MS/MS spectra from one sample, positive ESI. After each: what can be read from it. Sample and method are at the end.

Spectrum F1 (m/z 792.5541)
57.070 14 C4H9+
67.055 30 C5H7+
69.070 6 C5H9+
71.086 26 C5H11+
79.055 13 C6H7+
81.070 24 C6H9+
85.101 9 C6H13+
91.054 14 C7H7+
93.070 15 C7H9+
95.086 28 C7H11+
105.070 8 C8H9+
109.101 8 C8H13+
117.070 8 C9H9+
131.086 11 C10H11+
133.101 7 C10H13+
138.996 6
145.895 6
184.073 13 C5H15NO4P+
264.268 100 C18H34N+
282.279 8 C18H36NO+
366.044 7
448.255 6
541.132 7
651.536 15 C43H71O4+
775.530 7 C45H76O8P+ (loss of NH3)
-> Tentative composition C45H79NO8P+. Class: Glycerophospholipids. Confidence 0.75. tR 11.7 min.

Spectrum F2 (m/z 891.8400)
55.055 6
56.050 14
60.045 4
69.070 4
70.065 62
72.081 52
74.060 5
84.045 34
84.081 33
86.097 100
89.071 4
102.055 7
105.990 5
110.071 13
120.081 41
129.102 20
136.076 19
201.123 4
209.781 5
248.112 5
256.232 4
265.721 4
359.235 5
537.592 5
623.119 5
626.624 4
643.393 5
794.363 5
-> Small ions: 136.076 C8H10NO+, 129.102 C6H13N2O+, 120.081 C8H10N+, 110.071 C5H8N3+, 102.055 C4H8NO2+, 86.097 C5H12N+, 84.081 C5H10N+, 84.045 C4H6NO+, 74.060 C3H8NO+, 72.081 C4H10N+, 70.065 C4H8N+, 56.050 C3H6N+, 55.055 C4H7+. Possible markers: 136.076 (tyrosine immonium), 120.081 (phenylalanine immonium), 86.097 (leucine or isoleucine immonium). tR 5.0 min.

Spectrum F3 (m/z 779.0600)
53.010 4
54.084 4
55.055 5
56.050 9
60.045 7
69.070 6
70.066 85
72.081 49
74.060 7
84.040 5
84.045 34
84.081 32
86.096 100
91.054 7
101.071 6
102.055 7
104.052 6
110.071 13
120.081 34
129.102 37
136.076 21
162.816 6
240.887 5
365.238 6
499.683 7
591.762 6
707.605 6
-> Small ions: 136.076 C8H10NO+, 129.102 C6H13N2O+, 120.081 C8H10N+, 110.071 C5H8N3+, 102.055 C4H8NO2+, 101.071 C4H9N2O+, 91.054 C7H7+, 86.096 C5H12N+, 84.081 C5H10N+, 84.045 C4H6NO+, 74.060 C3H8NO+, 72.081 C4H10N+, 70.066 C4H8N+, 69.070 C5H9+, 60.045 C2H6NO+, 56.050 C3H6N+, 55.055 C4H7+. Possible markers: 136.076 (tyrosine immonium), 120.081 (phenylalanine immonium), 86.096 (leucine or isoleucine immonium). tR 5.0 min.

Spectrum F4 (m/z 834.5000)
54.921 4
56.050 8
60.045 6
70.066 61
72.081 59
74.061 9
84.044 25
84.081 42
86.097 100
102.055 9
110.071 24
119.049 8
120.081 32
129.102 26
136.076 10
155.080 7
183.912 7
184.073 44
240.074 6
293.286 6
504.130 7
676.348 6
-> Small ions: 136.076 C8H10NO+, 129.102 C6H13N2O+, 120.081 C8H10N+, 110.071 C5H8N3+, 102.055 C4H8NO2+, 86.097 C5H12N+, 84.081 C5H10N+, 84.044 C4H6NO+, 74.061 C3H8NO+, 72.081 C4H10N+, 70.066 C4H8N+, 60.045 C2H6NO+, 56.050 C3H6N+. Possible markers: 120.081 (phenylalanine immonium), 110.071 (histidine immonium), 84.081 (lysine or pipecolate immonium). tR 11.9 min.

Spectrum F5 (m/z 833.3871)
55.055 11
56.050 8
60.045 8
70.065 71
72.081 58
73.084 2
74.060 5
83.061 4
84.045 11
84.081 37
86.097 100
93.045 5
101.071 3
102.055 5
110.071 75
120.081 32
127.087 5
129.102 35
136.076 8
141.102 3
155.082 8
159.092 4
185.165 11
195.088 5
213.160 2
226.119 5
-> Small ions: 155.082 C7H11N2O2+, 136.076 C8H10NO+, 129.102 C6H13N2O+, 127.087 C6H11N2O+, 120.081 C8H10N+, 110.071 C5H8N3+, 102.055 C4H8NO2+, 86.097 C5H12N+, 84.081 C5H10N+, 84.045 C4H6NO+, 72.081 C4H10N+, 70.065 C4H8N+, 60.045 C2H6NO+, 56.050 C3H6N+, 55.055 C4H7+. Possible markers: 120.081 (phenylalanine immonium), 110.071 (histidine immonium), 86.097 (leucine or isoleucine immonium). tR 4.4 min.

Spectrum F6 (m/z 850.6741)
51.913 3
67.054 4 C5H7+
69.070 4 C5H9+
81.070 5 C6H9+
90.998 3
109.102 7 C8H13+
122.850 3
184.074 8
185.042 8 C6H10NaO5+
203.053 16 C6H12NaO6+
479.077 4
484.323 39 C24H47NNaO7+
485.328 5
514.219 4
850.675 100 precursor
-> Ion C48H93NNaO9+, likely [M+Na]+ of C48H93NO9; structure open. Confidence 0.86. tR 9.7 min.

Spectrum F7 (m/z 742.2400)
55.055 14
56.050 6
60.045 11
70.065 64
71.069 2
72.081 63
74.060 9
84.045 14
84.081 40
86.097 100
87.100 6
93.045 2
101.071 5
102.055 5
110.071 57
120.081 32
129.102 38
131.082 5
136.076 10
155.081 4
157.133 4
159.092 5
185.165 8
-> Small ions: 136.076 C8H10NO+, 129.102 C6H13N2O+, 120.081 C8H10N+, 110.071 C5H8N3+, 86.097 C5H12N+, 84.081 C5H10N+, 84.045 C4H6NO+, 74.060 C3H8NO+, 72.081 C4H10N+, 70.065 C4H8N+, 60.045 C2H6NO+, 56.050 C3H6N+, 55.055 C4H7+. Possible markers: 120.081 (phenylalanine immonium), 110.071 (histidine immonium), 86.097 (leucine or isoleucine immonium). tR 4.5 min.

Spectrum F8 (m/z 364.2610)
51.907 3
55.055 3
79.940 3
84.081 14 C5H10N+
266.284 100 C18H36N+ (loss of H3PO4)
267.287 6
364.261 66 precursor
-> Probably SPBP 18:0;O2, C18H40NO5P, as [M+H-H2O]+. Confidence 0.74. tR 9.0 min.

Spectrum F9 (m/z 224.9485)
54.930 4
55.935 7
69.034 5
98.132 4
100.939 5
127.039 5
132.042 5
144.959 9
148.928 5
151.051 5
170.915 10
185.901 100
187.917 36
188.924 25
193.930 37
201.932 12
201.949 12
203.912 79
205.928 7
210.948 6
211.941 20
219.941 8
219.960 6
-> Reads as inorganic or metal-containing ion. Confidence 0.80. tR 0.3 min.

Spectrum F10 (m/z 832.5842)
86.097 18 C5H12N+
125.000 4
146.982 16 C2H5NaO4P+
184.074 100
185.077 3
339.097 2
467.953 2
486.096 2
531.053 2
633.256 2
649.508 3
712.410 2
821.509 2
-> Tentative composition C46H84NNaO8P+. Class: Glycerophospholipids. Another ion of the same compound would help confirm this. Confidence 0.87. tR 9.4 min.

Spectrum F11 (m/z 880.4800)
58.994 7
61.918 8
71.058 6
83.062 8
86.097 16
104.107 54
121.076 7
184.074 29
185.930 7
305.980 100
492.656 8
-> Small ions: 121.076 C7H9N2+, 104.107 C5H14NO+, 86.097 C5H12N+. Possible markers: 104.107 (choline). tR 8.9 min.

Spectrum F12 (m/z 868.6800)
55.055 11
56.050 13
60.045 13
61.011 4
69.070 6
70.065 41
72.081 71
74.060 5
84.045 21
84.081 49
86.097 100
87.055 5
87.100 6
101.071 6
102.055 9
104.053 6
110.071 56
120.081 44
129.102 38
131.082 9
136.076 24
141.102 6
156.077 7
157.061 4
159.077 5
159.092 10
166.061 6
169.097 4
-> Small ions: 159.092 C10H11N2+, 156.077 C6H10N3O2+, 141.102 C7H13N2O+, 136.076 C8H10NO+, 131.082 C5H11N2O2+, 129.102 C6H13N2O+, 120.081 C8H10N+, 110.071 C5H8N3+, 102.055 C4H8NO2+, 101.071 C4H9N2O+, 87.055 C3H7N2O+, 86.097 C5H12N+, 84.081 C5H10N+, 84.045 C4H6NO+, 72.081 C4H10N+, 70.065 C4H8N+, 69.070 C5H9+, 60.045 C2H6NO+, 56.050 C3H6N+, 55.055 C4H7+. Possible markers: 136.076 (tyrosine immonium), 120.081 (phenylalanine immonium), 110.071 (histidine immonium). tR 4.7 min.

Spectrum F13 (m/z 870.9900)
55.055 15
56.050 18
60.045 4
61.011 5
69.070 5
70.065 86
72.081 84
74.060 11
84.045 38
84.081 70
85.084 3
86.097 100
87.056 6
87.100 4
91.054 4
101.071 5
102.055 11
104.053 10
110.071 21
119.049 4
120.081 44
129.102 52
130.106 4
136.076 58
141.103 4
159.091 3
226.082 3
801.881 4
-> Small ions: 136.076 C8H10NO+, 129.102 C6H13N2O+, 120.081 C8H10N+, 110.071 C5H8N3+, 102.055 C4H8NO2+, 101.071 C4H9N2O+, 87.056 C3H7N2O+, 86.097 C5H12N+, 84.081 C5H10N+, 84.045 C4H6NO+, 74.060 C3H8NO+, 72.081 C4H10N+, 70.065 C4H8N+, 56.050 C3H6N+, 55.055 C4H7+. Possible markers: 136.076 (tyrosine immonium), 120.081 (phenylalanine immonium), 110.071 (histidine immonium). tR 4.5 min.

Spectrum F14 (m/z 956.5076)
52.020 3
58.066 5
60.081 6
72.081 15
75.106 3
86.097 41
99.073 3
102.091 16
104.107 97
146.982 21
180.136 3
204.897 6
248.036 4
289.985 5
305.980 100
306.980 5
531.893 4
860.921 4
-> Small ions: 104.107 C5H14NO+, 102.091 C5H12NO+, 86.097 C5H12N+, 72.081 C4H10N+, 60.081 C3H10N+, 58.066 C3H8N+. Possible markers: 104.107 (choline), 86.097 (leucine or isoleucine immonium). tR 8.9 min.

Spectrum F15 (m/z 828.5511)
57.070 5 C4H9+
67.055 4 C5H7+
71.073 5
71.086 3
79.055 5 C6H7+
81.070 5 C6H9+
83.086 3
86.097 62 C5H12N+
91.054 4 C7H7+
93.070 4 C7H9+
95.086 10 C7H11+
105.070 4 C8H9+
107.086 3
109.102 4
135.116 3
146.982 100 C2H5NaO4P+
159.029 2
172.893 3
184.073 16
195.149 2
252.269 11 C17H34N+
264.269 64 C18H34N+
269.274 3
271.732 3
303.013 2
645.486 10
646.485 3
665.811 3
-> Tentative composition C46H80NNaO8P+. Confidence 0.58. tR 9.3 min.

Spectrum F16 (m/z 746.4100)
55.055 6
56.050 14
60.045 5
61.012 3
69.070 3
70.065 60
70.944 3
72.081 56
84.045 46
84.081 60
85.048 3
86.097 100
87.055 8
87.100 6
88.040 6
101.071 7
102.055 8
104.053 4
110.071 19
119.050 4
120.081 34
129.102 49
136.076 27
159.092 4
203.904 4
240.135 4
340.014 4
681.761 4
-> Small ions: 136.076 C8H10NO+, 129.102 C6H13N2O+, 120.081 C8H10N+, 110.071 C5H8N3+, 102.055 C4H8NO2+, 101.071 C4H9N2O+, 88.040 C3H6NO2+, 87.055 C3H7N2O+, 86.097 C5H12N+, 84.081 C5H10N+, 84.045 C4H6NO+, 72.081 C4H10N+, 70.065 C4H8N+, 60.045 C2H6NO+, 56.050 C3H6N+, 55.055 C4H7+. Possible markers: 136.076 (tyrosine immonium), 120.081 (phenylalanine immonium), 110.071 (histidine immonium). tR 4.5 min.

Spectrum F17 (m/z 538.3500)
59.136 4
67.839 4
86.097 12 C5H12N+
104.107 74 C5H14NO+
177.285 5
184.074 100 C5H15NO4P+
213.648 7
-> Lipid LPC 18:1;O (C26H52NO8P, [M+H]+); chains and positions are not fixed. Confidence 0.91. tR 5.6 min.

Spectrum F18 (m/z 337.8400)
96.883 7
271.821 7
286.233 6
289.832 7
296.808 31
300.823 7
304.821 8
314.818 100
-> Reads as inorganic or metal-containing ion. Confidence 0.80. tR 12.2 min.

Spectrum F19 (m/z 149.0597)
67.935 10
79.055 7 C6H7+ (loss of C3H2O2)
81.070 7
89.940 14
90.904 6
93.070 13 C7H9+ (loss of C2O2)
105.034 100 C7H5O+ (loss of C2H4O)
107.086 8
107.950 10
108.081 8
109.076 7
110.084 7
116.972 7
121.029 27 C7H5O2+ (loss of C2H4)
122.020 7
130.966 16
149.061 93 precursor
-> Ion C9H9O2+, likely [M+H]+ of C9H8O2; structure open. Confidence 0.84. tR 5.8 min.
Chance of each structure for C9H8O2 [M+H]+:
  0.30 Vinyl benzoate, C=COC(=O)c1ccccc1
  0.11 Sistopyrone, C=C=CCc1ccoc(=O)c1
  0.59 something else

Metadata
Species: Mus musculus
Instrument: Q Exactive
Preparation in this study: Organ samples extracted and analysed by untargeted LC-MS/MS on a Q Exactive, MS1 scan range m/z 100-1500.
Sample: sex: female
Project: ABX 3D Mouse Plates 22-28
